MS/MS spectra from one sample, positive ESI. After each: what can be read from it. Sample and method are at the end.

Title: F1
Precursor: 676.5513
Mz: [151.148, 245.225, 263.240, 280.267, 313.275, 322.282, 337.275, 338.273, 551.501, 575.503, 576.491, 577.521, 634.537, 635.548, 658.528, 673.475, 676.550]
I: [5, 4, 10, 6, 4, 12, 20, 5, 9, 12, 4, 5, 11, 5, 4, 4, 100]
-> Ion formula probably C41H74NO6+. RT 668 s.

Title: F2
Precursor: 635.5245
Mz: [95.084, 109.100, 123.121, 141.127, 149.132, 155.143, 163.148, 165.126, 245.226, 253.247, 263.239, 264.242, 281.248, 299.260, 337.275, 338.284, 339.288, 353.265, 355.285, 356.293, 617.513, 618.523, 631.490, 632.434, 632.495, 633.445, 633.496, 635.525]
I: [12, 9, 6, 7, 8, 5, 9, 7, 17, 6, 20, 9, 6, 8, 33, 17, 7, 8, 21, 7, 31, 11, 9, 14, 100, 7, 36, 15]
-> Composition C39H71O6+; not identified further. RT 670 s.

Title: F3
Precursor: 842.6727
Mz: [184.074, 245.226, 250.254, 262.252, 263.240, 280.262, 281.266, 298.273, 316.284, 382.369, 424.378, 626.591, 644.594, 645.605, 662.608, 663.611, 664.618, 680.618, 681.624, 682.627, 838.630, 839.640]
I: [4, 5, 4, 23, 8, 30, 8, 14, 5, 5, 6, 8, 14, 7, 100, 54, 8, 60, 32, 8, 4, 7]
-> A weak lead: HexCer 42:2;O4, C48H91NO10, [M+H]+. (p = 0.63). RT 682 s.
Annotated peaks: 245.226 = C18H29+; 250.254 = C17H32N+; 262.252 = C18H32N+; 298.273 = C18H36NO2+; 316.284 = C18H38NO3+; 424.378 = C26H50NO3+; 662.608 = C42H80NO4+; 680.618 = C42H82NO5+

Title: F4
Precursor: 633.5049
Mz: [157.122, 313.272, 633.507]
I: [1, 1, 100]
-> Ion formula probably C34H69N2O8+. A better scan would help confirm this. RT 689 s.

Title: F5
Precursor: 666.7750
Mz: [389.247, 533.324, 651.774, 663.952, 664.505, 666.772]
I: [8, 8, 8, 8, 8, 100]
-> Likely inorganic or metal-containing ion. (p = 0.65). RT 705 s.

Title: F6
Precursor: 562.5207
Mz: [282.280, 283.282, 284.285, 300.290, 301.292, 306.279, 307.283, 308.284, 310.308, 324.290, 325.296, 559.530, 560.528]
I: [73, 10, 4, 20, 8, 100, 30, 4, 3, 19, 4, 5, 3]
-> Likely formula C36H67NO3 ([M+H]+, ion C36H68NO3+). (p = 0.72). RT 712 s.
Chance of each structure for C36H67NO3 [M+H]+: CCCCCC=CCC=CCCCCCCCC(=O)NCCOC(=O)CCCCCCCCCCCCCCC (in silico) (15%); 2-(hexadecanoylamino)ethyl (9Z,12Z)-octadeca-9,12-dienoate, CCCCCC=CCC=CCCCCCCCC(=O)OCCNC(=O)CCCCCCCCCCCCCCC (3%); none of these (82%)
Annotated peaks: 300.290 = C18H38NO2+; 306.279 = C20H36NO+; 324.290 = C20H38NO2+

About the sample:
Source given for the study: food metagenome
Instrument: maXis
Sample: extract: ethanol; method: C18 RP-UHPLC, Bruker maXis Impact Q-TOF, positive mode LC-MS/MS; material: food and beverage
Title: Global Foodomics dataset 3500
